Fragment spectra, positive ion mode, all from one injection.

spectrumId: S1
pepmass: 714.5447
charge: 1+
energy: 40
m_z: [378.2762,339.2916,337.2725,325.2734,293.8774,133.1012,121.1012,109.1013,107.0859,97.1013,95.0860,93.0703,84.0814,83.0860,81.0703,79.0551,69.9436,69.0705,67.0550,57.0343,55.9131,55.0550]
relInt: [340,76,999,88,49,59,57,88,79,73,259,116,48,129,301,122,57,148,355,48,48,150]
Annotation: The ion is C40H77NO7P+. Confidence 0.98. Eluted at 9.7 min.
Peak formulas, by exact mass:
378.2762 C19H41NO4P+
339.2916 C21H39O3+
325.2734 C20H37O3+
133.1012 C10H13+
121.1012 C9H13+
109.1013 C8H13+
107.0859 C8H11+
97.1013 C7H13+
95.0860 C7H11+
93.0703 C7H9+
84.0814 C5H10N+
83.0860 C6H11+
81.0703 C6H9+
79.0551 C6H7+
69.0705 C5H9+
67.0550 C5H7+
57.0343 C3H5O+
55.0550 C4H7+

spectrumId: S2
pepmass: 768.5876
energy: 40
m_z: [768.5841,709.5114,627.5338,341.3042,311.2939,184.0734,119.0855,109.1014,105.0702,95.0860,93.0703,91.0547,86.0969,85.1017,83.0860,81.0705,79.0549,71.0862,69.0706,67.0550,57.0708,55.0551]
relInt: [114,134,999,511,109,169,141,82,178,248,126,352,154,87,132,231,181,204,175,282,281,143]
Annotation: Best ion formula, uncertain: C44H83NO7P+. Another ion of the same compound would help confirm this. Confidence 0.52. The spectrum may be mixed. Eluted at 10.5 min.
Peak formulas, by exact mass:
768.5841 C44H83NO7P+ precursor
627.5338 C41H71O4+
341.3042 C21H41O3+
311.2939 C20H39O2+
119.0855 C9H11+
109.1014 C8H13+
105.0702 C8H9+
95.0860 C7H11+
93.0703 C7H9+
91.0547 C7H7+
86.0969 C5H12N+
85.1017 C6H13+
83.0860 C6H11+
81.0705 C6H9+
79.0549 C6H7+
71.0862 C5H11+
69.0706 C5H9+
67.0550 C5H7+
57.0708 C4H9+
55.0551 C4H7+

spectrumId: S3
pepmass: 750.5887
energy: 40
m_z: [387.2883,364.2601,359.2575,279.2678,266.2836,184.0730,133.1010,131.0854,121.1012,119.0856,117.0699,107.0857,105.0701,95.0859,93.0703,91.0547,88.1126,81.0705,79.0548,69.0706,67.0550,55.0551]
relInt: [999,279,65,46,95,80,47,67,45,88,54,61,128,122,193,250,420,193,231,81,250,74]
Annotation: Fragments with one fitting formula: 131.0854 C10H11+, 119.0856 C9H11+, 117.0699 C9H9+, 107.0857 C8H11+, 105.0701 C8H9+, 95.0859 C7H11+, 93.0703 C7H9+, 91.0547 C7H7+, 88.1126 C5H14N+, 81.0705 C6H9+, 79.0548 C6H7+, 69.0706 C5H9+, 67.0550 C5H7+, 55.0551 C4H7+. Formula: undetermined. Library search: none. The spectrum may be mixed. Eluted at 9.4 min.

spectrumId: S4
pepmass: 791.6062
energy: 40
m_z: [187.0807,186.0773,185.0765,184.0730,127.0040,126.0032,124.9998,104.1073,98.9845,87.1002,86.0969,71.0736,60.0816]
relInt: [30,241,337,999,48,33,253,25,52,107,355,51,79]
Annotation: Fragments with one fitting formula: 86.0969 C5H12N+, 60.0816 C3H10N+. Formula: undetermined. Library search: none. The spectrum may be mixed. Eluted at 11.7 min.

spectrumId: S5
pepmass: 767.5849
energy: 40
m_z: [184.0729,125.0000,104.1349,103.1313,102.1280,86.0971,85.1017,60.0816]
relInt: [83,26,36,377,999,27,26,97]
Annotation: Fragments with one fitting formula: 102.1280 C6H16N+, 60.0816 C3H10N+. Formula: undetermined. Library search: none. Eluted at 9.6 min.

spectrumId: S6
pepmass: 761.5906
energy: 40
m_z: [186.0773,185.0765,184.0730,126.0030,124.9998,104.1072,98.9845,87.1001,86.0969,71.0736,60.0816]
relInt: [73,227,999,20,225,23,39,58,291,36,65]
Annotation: Best ion formula, uncertain: C42H83NO8P+. The selected precursor is its M+1 isotope peak. Confidence 0.79. The spectrum may be mixed. Eluted at 11.5 min.

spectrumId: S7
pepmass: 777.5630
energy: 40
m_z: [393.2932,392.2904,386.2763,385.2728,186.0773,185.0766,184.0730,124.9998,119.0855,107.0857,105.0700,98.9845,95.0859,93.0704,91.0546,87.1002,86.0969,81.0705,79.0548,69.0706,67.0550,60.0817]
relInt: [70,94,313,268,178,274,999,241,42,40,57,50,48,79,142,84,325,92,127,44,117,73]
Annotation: Best ion formula, uncertain: C45H79NO7P+. Eluted at 10.1 min.

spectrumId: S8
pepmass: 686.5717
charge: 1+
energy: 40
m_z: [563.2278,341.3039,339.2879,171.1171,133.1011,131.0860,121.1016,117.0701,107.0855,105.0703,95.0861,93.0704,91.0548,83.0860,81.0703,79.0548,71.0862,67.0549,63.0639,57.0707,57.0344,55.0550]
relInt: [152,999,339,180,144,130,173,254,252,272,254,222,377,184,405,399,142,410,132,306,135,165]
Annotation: The ion is C43H76NO5+. Class: Glycerolipids. Confidence 1.00. Eluted at 12.1 min.
Peak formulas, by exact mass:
171.1171 C13H15+
133.1011 C10H13+
131.0860 C10H11+
121.1016 C9H13+
117.0701 C9H9+
107.0855 C8H11+
105.0703 C8H9+
95.0861 C7H11+
93.0704 C7H9+
91.0548 C7H7+
83.0860 C6H11+
81.0703 C6H9+
79.0548 C6H7+
71.0862 C5H11+
67.0549 C5H7+
57.0707 C4H9+
57.0344 C3H5O+
55.0550 C4H7+

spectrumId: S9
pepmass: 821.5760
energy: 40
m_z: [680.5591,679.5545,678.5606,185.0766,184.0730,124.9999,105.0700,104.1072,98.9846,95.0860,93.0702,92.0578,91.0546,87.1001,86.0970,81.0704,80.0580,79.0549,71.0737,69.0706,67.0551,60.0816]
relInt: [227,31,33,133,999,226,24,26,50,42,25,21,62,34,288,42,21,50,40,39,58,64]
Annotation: Neutral losses: C2H8NO4P to 680.5591. Fragments with one fitting formula: 91.0546 C7H7+, 86.0970 C5H12N+, 79.0549 C6H7+, 67.0551 C5H7+, 60.0816 C3H10N+. Formula: undetermined. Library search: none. Eluted at 9.3 min.

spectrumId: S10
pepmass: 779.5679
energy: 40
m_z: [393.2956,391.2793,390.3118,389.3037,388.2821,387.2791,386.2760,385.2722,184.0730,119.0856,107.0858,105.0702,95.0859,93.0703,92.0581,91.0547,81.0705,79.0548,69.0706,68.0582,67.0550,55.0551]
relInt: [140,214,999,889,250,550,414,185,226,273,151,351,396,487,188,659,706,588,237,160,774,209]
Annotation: Fragments with one fitting formula: 119.0856 C9H11+, 107.0858 C8H11+, 105.0702 C8H9+, 95.0859 C7H11+, 93.0703 C7H9+, 91.0547 C7H7+, 81.0705 C6H9+, 79.0548 C6H7+, 69.0706 C5H9+, 67.0550 C5H7+, 55.0551 C4H7+. Formula: undetermined. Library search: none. The spectrum may be mixed. Eluted at 10.5 min.

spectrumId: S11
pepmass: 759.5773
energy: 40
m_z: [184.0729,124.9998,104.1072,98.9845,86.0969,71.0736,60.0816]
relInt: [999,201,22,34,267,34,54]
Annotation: Fragments with one fitting formula: 86.0969 C5H12N+, 60.0816 C3H10N+. Formula: undetermined. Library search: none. The spectrum may be mixed. Eluted at 11.1 min.

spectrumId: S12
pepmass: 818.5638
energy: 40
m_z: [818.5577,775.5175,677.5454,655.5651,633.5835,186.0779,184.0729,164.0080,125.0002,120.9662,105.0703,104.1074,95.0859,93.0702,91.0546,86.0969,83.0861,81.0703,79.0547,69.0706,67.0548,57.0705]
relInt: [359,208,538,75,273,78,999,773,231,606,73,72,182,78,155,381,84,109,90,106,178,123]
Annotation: Best ion formula, uncertain: C45H82NNaO8P+. Confidence 0.69. Eluted at 11.9 min.
Peak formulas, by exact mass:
775.5175 C42H75NNaO8P+•
164.0080 C2H8NNaO4P+
105.0703 C8H9+
104.1074 C5H14NO+
95.0859 C7H11+
93.0702 C7H9+
91.0546 C7H7+
86.0969 C5H12N+
83.0861 C6H11+
81.0703 C6H9+
79.0547 C6H7+
69.0706 C5H9+
67.0548 C5H7+
57.0705 C4H9+

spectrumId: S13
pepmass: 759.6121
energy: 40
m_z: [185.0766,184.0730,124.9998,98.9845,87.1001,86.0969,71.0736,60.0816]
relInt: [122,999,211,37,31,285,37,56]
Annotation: Fragments with one fitting formula: 86.0969 C5H12N+, 60.0816 C3H10N+. Formula: undetermined. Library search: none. The spectrum may be mixed. Eluted at 9.9 min.

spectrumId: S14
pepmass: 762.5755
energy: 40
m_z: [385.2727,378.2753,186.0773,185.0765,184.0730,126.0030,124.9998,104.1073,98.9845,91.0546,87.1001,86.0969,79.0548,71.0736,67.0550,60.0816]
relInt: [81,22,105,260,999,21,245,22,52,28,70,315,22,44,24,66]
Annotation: Fragments with one fitting formula: 86.0969 C5H12N+, 60.0816 C3H10N+. Formula: undetermined. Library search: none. Eluted at 9.0 min.

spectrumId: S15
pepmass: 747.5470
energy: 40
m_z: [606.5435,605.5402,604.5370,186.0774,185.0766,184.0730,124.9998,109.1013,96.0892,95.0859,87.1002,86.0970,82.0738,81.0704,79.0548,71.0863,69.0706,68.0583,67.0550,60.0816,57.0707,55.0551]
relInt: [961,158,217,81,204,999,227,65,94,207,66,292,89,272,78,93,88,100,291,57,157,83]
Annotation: Fragments with one fitting formula: 109.1013 C8H13+, 95.0859 C7H11+, 86.0970 C5H12N+, 81.0704 C6H9+, 79.0548 C6H7+, 71.0863 C5H11+, 69.0706 C5H9+, 67.0550 C5H7+, 60.0816 C3H10N+, 57.0707 C4H9+, 55.0551 C4H7+. Formula: undetermined. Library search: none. The spectrum may be mixed. Eluted at 10.3 min.

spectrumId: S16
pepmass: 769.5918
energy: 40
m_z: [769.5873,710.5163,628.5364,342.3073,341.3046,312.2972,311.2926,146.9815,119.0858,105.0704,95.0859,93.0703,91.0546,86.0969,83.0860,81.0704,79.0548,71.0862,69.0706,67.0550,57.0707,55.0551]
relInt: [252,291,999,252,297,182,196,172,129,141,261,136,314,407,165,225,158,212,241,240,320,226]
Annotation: Fragments with one fitting formula: 119.0858 C9H11+, 105.0704 C8H9+, 95.0859 C7H11+, 93.0703 C7H9+, 91.0546 C7H7+, 86.0969 C5H12N+, 83.0860 C6H11+, 81.0704 C6H9+, 79.0548 C6H7+, 71.0862 C5H11+, 69.0706 C5H9+, 67.0550 C5H7+, 57.0707 C4H9+, 55.0551 C4H7+. Formula: undetermined. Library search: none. The spectrum may be mixed. Eluted at 10.6 min.

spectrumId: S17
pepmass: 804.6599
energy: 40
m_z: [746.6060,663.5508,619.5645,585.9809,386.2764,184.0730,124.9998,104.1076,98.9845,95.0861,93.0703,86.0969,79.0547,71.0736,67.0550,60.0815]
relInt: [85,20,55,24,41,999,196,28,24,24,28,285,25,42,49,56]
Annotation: Fragments with one fitting formula: 86.0969 C5H12N+, 60.0815 C3H10N+. Formula: undetermined. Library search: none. Eluted at 10.6 min.

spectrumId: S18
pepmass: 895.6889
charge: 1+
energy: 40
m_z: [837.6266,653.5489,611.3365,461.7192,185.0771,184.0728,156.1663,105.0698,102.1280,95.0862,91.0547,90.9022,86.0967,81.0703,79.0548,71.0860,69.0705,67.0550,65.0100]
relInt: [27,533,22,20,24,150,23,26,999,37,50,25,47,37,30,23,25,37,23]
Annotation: Fragments with one fitting formula: 102.1280 C6H16N+, 91.0547 C7H7+. Formula: undetermined. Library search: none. Eluted at 10.9 min.

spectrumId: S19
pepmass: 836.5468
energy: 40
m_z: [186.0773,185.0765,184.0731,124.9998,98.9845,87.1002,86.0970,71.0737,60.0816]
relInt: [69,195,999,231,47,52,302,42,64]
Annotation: Fragments with one fitting formula: 86.0970 C5H12N+, 60.0816 C3H10N+. Formula: undetermined. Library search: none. The spectrum may be mixed. Eluted at 8.9 min.

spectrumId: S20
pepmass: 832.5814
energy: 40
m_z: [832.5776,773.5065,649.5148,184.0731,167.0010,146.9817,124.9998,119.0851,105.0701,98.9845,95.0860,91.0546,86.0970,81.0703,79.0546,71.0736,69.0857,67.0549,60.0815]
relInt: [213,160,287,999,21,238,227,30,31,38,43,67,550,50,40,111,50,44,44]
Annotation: Best ion formula, uncertain: C46H84NNaO8P+. Confidence 0.57. Eluted at 9.0 min.
Peak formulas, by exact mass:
832.5776 C46H84NNaO8P+ precursor
146.9817 C2H5NaO4P+
95.0860 C7H11+
91.0546 C7H7+
86.0970 C5H12N+
81.0703 C6H9+
79.0546 C6H7+
67.0549 C5H7+
60.0815 C3H10N+

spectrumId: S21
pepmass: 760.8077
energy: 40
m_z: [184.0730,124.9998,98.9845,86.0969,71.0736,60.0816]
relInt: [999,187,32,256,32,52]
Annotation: Fragments with one fitting formula: 86.0969 C5H12N+, 60.0816 C3H10N+. Formula: undetermined. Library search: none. The spectrum may be mixed. Eluted at 8.9 min.

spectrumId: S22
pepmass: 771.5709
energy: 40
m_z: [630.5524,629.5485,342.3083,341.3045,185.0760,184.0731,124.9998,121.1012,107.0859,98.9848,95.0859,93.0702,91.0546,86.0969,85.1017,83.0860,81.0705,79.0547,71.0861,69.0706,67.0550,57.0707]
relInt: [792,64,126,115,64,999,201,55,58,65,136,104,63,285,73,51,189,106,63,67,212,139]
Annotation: The ion is C43H81NO8P+. The selected precursor is its M+1 isotope peak. Confidence 0.97. Eluted at 11.4 min.

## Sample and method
Organism: Mus musculus
Instrument: Thermo Q Exactive Plus Orbitrap
Genotype: Fgf21 floxed control (wild type)
Method: positive ion mode, reversed phase C18
Time: 2 weeks post-surgery
Material: heart
Treatment: transverse aortic constriction
Sample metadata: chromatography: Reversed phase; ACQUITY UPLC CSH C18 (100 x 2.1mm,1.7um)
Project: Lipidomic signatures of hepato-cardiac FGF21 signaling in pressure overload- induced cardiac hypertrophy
